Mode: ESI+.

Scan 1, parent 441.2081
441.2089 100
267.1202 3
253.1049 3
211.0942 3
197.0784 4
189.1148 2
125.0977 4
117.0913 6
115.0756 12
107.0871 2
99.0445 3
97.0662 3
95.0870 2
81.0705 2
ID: Ion formula probably C20H34NaO9+. RT 3.8 min.
Peak assignments: m/z 441.2089 C20H34NaO9+ precursor; m/z 267.1202 C12H20NaO5+ (C8H14O4 lost); m/z 253.1049 C11H18NaO5+ (C9H16O4 lost); m/z 211.0942 C9H16NaO4+; m/z 197.0784 C8H14NaO4+; m/z 117.0913 C6H13O2+; m/z 115.0756 C6H11O2+; m/z 99.0445 C5H7O2+; m/z 81.0705 C6H9+

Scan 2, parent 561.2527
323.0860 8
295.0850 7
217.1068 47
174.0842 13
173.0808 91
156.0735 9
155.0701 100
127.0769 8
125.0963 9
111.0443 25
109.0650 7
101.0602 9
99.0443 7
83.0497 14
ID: Ion formula probably C26H41O13+. This ion alone may not settle the call. Confidence 0.55. RT 3.8 min.
Peak assignments: m/z 217.1068 C10H17O5+; m/z 173.0808 C8H13O4+; m/z 155.0701 C8H11O3+; m/z 111.0443 C6H7O2+; m/z 109.0650 C7H9O+; m/z 101.0602 C5H9O2+; m/z 99.0443 C5H7O2+; m/z 83.0497 C5H7O+

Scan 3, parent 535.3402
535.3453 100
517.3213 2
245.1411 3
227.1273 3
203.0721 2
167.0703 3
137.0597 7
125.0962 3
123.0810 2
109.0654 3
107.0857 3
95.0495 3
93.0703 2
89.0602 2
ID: By mass alone: 109.0654 C7H9O+, 107.0857 C8H11+, 95.0495 C6H7O+, 93.0703 C7H9+, 89.0602 C4H9O2+. Commonly read as 89.0602 (polyethylene glycol unit), though other structures fit. Formula: undetermined. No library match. RT 3.7 min.

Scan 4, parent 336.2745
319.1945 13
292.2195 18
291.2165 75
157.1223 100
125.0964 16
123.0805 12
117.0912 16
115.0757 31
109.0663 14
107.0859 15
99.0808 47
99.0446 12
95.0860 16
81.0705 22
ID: Ion formula probably C17H38NO5+. The call may need more than this one scan. Confidence 0.54. RT 3.7 min.
Peak assignments: m/z 291.2165 C15H31O5+ (C2H7N lost); m/z 157.1223 C9H17O2+ (C8H21NO3 lost); m/z 117.0912 C6H13O2+; m/z 115.0757 C6H11O2+; m/z 107.0859 C8H11+; m/z 99.0808 C6H11O+; m/z 99.0446 C5H7O2+; m/z 95.0860 C7H11+; m/z 81.0705 C6H9+

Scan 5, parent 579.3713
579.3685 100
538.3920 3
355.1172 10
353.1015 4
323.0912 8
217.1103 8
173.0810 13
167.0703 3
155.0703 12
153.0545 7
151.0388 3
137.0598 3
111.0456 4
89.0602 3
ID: Ion formula probably C27H56NaO11+. This ion alone may not settle the call. RT 3.7 min.

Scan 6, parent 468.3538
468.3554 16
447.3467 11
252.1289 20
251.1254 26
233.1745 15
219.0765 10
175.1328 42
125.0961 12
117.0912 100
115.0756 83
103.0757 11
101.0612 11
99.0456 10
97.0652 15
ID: By mass alone: 117.0912 C6H13O2+, 115.0756 C6H11O2+, 103.0757 C5H11O2+, 97.0652 C6H9O+. Formula: undetermined. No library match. RT 3.7 min.

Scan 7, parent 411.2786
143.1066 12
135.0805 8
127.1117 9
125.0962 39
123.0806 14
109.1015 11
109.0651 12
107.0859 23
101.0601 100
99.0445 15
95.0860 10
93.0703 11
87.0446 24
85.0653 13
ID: By mass alone: 143.1066 C8H15O2+, 127.1117 C8H15O+, 109.1015 C8H13+, 109.0651 C7H9O+, 107.0859 C8H11+, 101.0601 C5H9O2+, 99.0445 C5H7O2+, 95.0860 C7H11+, 93.0703 C7H9+, 87.0446 C4H7O2+, 85.0653 C5H9O+. Formula: undetermined. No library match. RT 3.7 min.

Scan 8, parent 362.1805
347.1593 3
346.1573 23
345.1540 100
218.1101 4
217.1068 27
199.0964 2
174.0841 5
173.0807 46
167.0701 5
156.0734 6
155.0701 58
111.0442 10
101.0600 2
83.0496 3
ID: Tentatively 1,4,11,14-tetraoxacycloicosane-5,10,15,20-tetrone, O=C1CCCCC(=O)OCCOC(=O)CCCCC(=O)OCCO1 (C16H24O8, [M+NH4]+). Class: Carboxylic acids and derivatives. Confidence 0.53. RT 3.8 min.
Candidates for C16H24O8 [M+NH4]+, with the chance of each: 1,4,11,14-tetraoxacycloicosane-5,10,15,20-tetrone, O=C1CCCCC(=O)OCCOC(=O)CCCCC(=O)OCCO1 0.53; 1,6,11,16-tetraoxacycloicosane-2,5,12,15-tetrone, O=C1CCC(=O)OCCCCOC(=O)CCC(=O)OCCCCO1 0.03; none of these 0.44
Peak assignments: m/z 345.1540 C16H25O8+ (NH3 lost); m/z 217.1068 C10H17O5+ (C6H11NO3 lost); m/z 173.0807 C8H13O4+ (C8H15NO4 lost); m/z 167.0701 C9H11O3+ (C7H17NO5 lost); m/z 155.0701 C8H11O3+; m/z 111.0442 C6H7O2+

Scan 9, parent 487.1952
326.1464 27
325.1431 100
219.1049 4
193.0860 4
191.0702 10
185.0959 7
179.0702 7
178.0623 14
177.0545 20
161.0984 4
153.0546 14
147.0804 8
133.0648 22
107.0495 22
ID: Ion formula probably C26H31O9+. This scan alone may not settle the call. Confidence 0.73. RT 3.7 min.
Peak assignments: m/z 325.1431 C20H21O4+ (C6H10O5 lost); m/z 193.0860 C11H13O3+; m/z 191.0702 C11H11O3+; m/z 185.0959 C13H13O+; m/z 179.0702 C10H11O3+; m/z 178.0623 C10H10O3+•; m/z 177.0545 C10H9O3+; m/z 153.0546 C8H9O3+; m/z 147.0804 C10H11O+; m/z 133.0648 C9H9O+; m/z 107.0495 C7H7O+

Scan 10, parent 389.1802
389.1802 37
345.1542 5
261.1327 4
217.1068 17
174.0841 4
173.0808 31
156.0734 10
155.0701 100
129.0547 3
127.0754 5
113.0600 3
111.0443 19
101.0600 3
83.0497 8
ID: [M+H]+ of C18H28O9; a weak lead is 1,4,7,14,17-pentaoxacyclotricosane-8,13,18,23-tetrone, O=C1CCCCC(=O)OCCOC(=O)CCCCC(=O)OCCOCCO1 or something close to it. Confidence 0.52. RT 3.8 min.
Candidates for C18H28O9 [M+H]+, with the chance of each: 1,4,7,14,17-pentaoxacyclotricosane-8,13,18,23-tetrone, O=C1CCCCC(=O)OCCOC(=O)CCCCC(=O)OCCOCCO1 0.38; none of these 0.62
Peak assignments: m/z 389.1802 C18H29O9+ precursor; m/z 345.1542 C16H25O8+ (C2H4O lost); m/z 261.1327 C12H21O6+ (C6H8O3 lost); m/z 217.1068 C10H17O5+ (C8H12O4 lost); m/z 173.0808 C8H13O4+; m/z 155.0701 C8H11O3+; m/z 127.0754 C7H11O2+; m/z 111.0443 C6H7O2+; m/z 83.0497 C5H7O+

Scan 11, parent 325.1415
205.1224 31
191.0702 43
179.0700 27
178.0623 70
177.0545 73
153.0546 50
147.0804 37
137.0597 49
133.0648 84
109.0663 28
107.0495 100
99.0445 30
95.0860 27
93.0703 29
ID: By mass alone: 153.0546 C8H9O3+, 107.0495 C7H7O+, 99.0445 C5H7O2+, 95.0860 C7H11+, 93.0703 C7H9+. Formula: undetermined. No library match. RT 3.7 min.

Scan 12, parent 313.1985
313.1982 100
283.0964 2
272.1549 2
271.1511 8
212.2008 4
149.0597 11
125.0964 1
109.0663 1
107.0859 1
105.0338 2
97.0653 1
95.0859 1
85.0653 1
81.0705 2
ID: Ion formula probably C15H30NaO5+. This ion alone may not settle the call. RT 3.7 min.

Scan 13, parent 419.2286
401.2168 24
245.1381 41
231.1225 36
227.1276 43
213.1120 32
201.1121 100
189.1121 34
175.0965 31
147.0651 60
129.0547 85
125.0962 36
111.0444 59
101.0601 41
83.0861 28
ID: [M+H]+ of C20H34O9; a weak lead is (AA-BD)2 linear, O=C(O)CCCCC(=O)OCCCCOC(=O)CCCCC(=O)OCCCCO or something close to it. Confidence 0.56. RT 3.8 min.
Candidates for C20H34O9 [M+H]+, with the chance of each: (AA-BD)2 linear, O=C(O)CCCCC(=O)OCCCCOC(=O)CCCCC(=O)OCCCCO 0.30; none of these 0.70
Peak assignments: m/z 401.2168 C20H33O8+ (H2O lost); m/z 245.1381 C12H21O5+ (C8H14O4 lost); m/z 231.1225 C11H19O5+ (C9H16O4 lost); m/z 227.1276 C12H19O4+ (C8H16O5 lost); m/z 213.1120 C11H17O4+; m/z 201.1121 C10H17O4+; m/z 189.1121 C9H17O4+; m/z 175.0965 C8H15O4+; m/z 147.0651 C6H11O4+; m/z 129.0547 C6H9O3+; m/z 111.0444 C6H7O2+; m/z 101.0601 C5H9O2+; m/z 83.0861 C6H11+

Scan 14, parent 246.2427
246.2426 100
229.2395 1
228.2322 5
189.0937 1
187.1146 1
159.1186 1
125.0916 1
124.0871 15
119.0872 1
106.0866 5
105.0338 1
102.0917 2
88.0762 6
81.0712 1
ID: The ion is C14H32NO2+. Confidence 0.97. RT 3.7 min.
Peak assignments: m/z 246.2426 C14H32NO2+ precursor; m/z 228.2322 C14H30NO+ (H2O lost)

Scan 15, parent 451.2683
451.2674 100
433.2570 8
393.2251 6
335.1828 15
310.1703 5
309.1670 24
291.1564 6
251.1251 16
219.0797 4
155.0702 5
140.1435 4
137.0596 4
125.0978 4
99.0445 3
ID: Losses from the precursor: H2O to 433.2570. By mass alone: 155.0702 C8H11O3+, 140.1435 C9H18N+, 99.0445 C5H7O2+. Formula: undetermined. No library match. RT 3.7 min.

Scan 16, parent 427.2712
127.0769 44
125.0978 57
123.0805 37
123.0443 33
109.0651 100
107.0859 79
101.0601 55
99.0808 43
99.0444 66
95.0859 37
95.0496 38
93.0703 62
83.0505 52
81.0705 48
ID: By mass alone: 123.0443 C7H7O2+, 109.0651 C7H9O+, 107.0859 C8H11+, 101.0601 C5H9O2+, 99.0808 C6H11O+, 99.0444 C5H7O2+, 95.0859 C7H11+, 95.0496 C6H7O+, 93.0703 C7H9+, 81.0705 C6H9+. Formula: undetermined. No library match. RT 3.7 min.

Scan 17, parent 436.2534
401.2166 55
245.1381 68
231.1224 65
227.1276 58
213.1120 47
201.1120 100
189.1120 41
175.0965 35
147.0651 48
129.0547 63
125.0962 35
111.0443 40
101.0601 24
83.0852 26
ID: Ion formula probably C20H38NO9+. RT 3.8 min.
Peak assignments: m/z 401.2166 C20H33O8+ (H2O + NH3 lost); m/z 245.1381 C12H21O5+ (C8H17NO4 lost); m/z 231.1224 C11H19O5+; m/z 227.1276 C12H19O4+; m/z 213.1120 C11H17O4+; m/z 201.1120 C10H17O4+; m/z 189.1120 C9H17O4+; m/z 175.0965 C8H15O4+; m/z 147.0651 C6H11O4+; m/z 129.0547 C6H9O3+; m/z 111.0443 C6H7O2+; m/z 101.0601 C5H9O2+; m/z 83.0852 C6H11+

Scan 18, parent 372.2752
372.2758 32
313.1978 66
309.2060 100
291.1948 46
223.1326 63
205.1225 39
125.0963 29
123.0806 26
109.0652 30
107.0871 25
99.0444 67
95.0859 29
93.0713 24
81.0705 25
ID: Likely formula C20H34O5 ([M+NH4]+, ion C20H38NO5+). This scan alone may not settle the call. Confidence 0.73. RT 3.7 min.
Peak assignments: m/z 372.2758 C20H38NO5+ precursor; m/z 309.2060 C18H29O4+ (C2H9NO lost); m/z 291.1948 C18H27O3+ (C2H11NO2 lost); m/z 109.0652 C7H9O+; m/z 99.0444 C5H7O2+; m/z 95.0859 C7H11+; m/z 81.0705 C6H9+

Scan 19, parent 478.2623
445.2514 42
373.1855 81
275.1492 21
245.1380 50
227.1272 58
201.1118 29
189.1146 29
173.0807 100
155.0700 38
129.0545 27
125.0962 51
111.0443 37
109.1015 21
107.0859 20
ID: Formula candidates: C26H40NO5S+, score 0.66; C22H40NO10+, score 0.13; C20H41NNaO10+, score 0.09. Assuming C26H40NO5S+: fragment formulas: 245.1380 C12H21O5+, 227.1272 C12H19O4+, 201.1118 C10H17O4+, 173.0807 C8H13O4+, 155.0700 C8H11O3+, 129.0545 C6H9O3+, 111.0443 C6H7O2+, 109.1015 C8H13+, 107.0859 C8H11+. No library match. RT 3.8 min.

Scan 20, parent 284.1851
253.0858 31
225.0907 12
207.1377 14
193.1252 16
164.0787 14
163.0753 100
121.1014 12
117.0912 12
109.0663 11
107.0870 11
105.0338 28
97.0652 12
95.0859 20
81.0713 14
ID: Ion formula probably C15H26NO4+. Much of the strong signal is not assigned to this ion. RT 3.8 min.

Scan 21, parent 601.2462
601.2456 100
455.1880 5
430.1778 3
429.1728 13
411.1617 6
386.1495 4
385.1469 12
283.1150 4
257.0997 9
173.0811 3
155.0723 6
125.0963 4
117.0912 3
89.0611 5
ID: Likely formula C26H42O14 ([M+Na]+, ion C26H42NaO14+). RT 3.8 min.

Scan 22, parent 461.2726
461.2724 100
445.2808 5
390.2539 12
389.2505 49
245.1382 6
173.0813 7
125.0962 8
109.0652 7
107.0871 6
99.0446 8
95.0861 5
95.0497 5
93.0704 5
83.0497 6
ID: Likely formula C21H42O9 ([M+Na]+, ion C21H42NaO9+). This scan alone may not settle the call. Confidence 0.71. RT 3.7 min.
Candidates for C21H42O9 [M+Na]+, with the chance of each: CC(O)COC(C)COC(C)COC(C)COC(C)COC(C)COCCC(=O)O 0.17; CC(O)COC(C)COC(C)COC(C)COC(C)COC(C)COC(C)C(=O)O (in silico) 0.08; none of these 0.75
Peak assignments: m/z 461.2724 C21H42NaO9+ precursor; m/z 389.2505 C18H38NaO7+ (C3H4O2 lost); m/z 245.1382 C12H21O5+; m/z 173.0813 C8H13O4+; m/z 109.0652 C7H9O+; m/z 99.0446 C5H7O2+; m/z 95.0861 C7H11+; m/z 95.0497 C6H7O+; m/z 93.0704 C7H9+; m/z 83.0497 C5H7O+

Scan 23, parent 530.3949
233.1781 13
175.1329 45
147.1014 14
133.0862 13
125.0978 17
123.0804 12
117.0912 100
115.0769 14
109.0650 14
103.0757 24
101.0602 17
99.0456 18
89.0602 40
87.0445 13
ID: By mass alone: 147.1014 C7H15O3+, 133.0862 C6H13O3+, 117.0912 C6H13O2+, 109.0650 C7H9O+, 103.0757 C5H11O2+, 101.0602 C5H9O2+, 89.0602 C4H9O2+, 87.0445 C4H7O2+. Commonly read as 89.0602 (polyethylene glycol unit), though other structures fit. Formula: undetermined. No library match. RT 3.7 min.

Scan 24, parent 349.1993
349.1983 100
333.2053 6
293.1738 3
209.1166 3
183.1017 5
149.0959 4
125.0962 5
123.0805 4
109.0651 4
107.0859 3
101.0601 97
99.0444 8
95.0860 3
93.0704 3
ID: Formula candidates: C20H29O5+, score 0.84. Assuming C20H29O5+: main product ions: 183.1017 C10H15O3+, 149.0959 C10H13O+, 101.0601 C5H9O2+, 99.0444 C5H7O2+. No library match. RT 3.7 min.

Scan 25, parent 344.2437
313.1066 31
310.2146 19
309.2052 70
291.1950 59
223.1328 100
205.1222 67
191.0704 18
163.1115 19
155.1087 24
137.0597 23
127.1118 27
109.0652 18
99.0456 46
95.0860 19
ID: Likely formula C18H30O5 ([M+NH4]+, ion C18H34NO5+). Much of the strong signal is not assigned to this ion. RT 3.7 min.

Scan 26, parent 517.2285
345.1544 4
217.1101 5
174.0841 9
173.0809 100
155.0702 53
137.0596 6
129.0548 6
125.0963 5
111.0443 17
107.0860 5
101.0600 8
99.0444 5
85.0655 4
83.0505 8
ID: Likely formula C24H36O12 ([M+H]+, ion C24H37O12+). Confidence 0.77. RT 3.8 min.
Candidates for C24H36O12 [M+H]+, with the chance of each: O=C1CCCCC(=O)OCCOC(=O)CCCCC(=O)OCCOC(=O)CCCCC(=O)OCCO1 (in silico) 0.20; none of these 0.80
Peak assignments: m/z 345.1544 C16H25O8+ (C8H12O4 lost); m/z 173.0809 C8H13O4+; m/z 155.0702 C8H11O3+; m/z 137.0596 C8H9O2+; m/z 129.0548 C6H9O3+; m/z 111.0443 C6H7O2+; m/z 107.0860 C8H11+; m/z 101.0600 C5H9O2+; m/z 99.0444 C5H7O2+; m/z 85.0655 C5H9O+

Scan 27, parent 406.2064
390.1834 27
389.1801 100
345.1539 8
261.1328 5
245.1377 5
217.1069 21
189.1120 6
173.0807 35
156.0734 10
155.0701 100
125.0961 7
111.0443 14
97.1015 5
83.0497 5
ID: Tentatively 1,4,7,14,17-pentaoxacyclotricosane-8,13,18,23-tetrone, O=C1CCCCC(=O)OCCOC(=O)CCCCC(=O)OCCOCCO1 (C18H28O9, [M+NH4]+). Class: Carboxylic acids and derivatives. Confidence 0.64. RT 3.8 min.
Candidates for C18H28O9 [M+NH4]+, with the chance of each: 1,4,7,14,17-pentaoxacyclotricosane-8,13,18,23-tetrone, O=C1CCCCC(=O)OCCOC(=O)CCCCC(=O)OCCOCCO1 0.64; none of these 0.36
Peak assignments: m/z 389.1801 C18H29O9+ (NH3 lost); m/z 345.1539 C16H25O8+ (C2H7NO lost); m/z 261.1328 C12H21O6+ (C6H11NO3 lost); m/z 245.1377 C12H21O5+ (C6H11NO4 lost); m/z 217.1069 C10H17O5+ (C8H15NO4 lost); m/z 189.1120 C9H17O4+; m/z 173.0807 C8H13O4+; m/z 155.0701 C8H11O3+; m/z 111.0443 C6H7O2+; m/z 97.1015 C7H13+; m/z 83.0497 C5H7O+

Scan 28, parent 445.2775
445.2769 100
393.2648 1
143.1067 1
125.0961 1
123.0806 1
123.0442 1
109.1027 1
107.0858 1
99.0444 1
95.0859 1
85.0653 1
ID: Likely formula C21H42O8 ([M+Na]+, ion C21H42NaO8+). This ion alone may not settle the call. Confidence 0.72. RT 3.7 min.
Peak assignments: m/z 445.2769 C21H42NaO8+ precursor; m/z 143.1067 C8H15O2+; m/z 123.0442 C7H7O2+; m/z 107.0858 C8H11+; m/z 99.0444 C5H7O2+; m/z 95.0859 C7H11+; m/z 85.0653 C5H9O+

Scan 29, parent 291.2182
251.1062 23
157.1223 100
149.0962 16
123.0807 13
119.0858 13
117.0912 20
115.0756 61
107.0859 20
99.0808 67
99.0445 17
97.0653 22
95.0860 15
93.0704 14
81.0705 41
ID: By mass alone: 157.1223 C9H17O2+, 117.0912 C6H13O2+, 115.0756 C6H11O2+, 99.0808 C6H11O+, 81.0705 C6H9+. Formula: undetermined. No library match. RT 3.7 min.

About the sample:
Listed for the study as a whole: Homo sapiens, environmental samples
Mass spectrometer: Orbitrap (Q-Exactive)
Preparation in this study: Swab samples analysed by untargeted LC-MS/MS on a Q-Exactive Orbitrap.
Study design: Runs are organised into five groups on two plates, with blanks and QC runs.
Material: swab
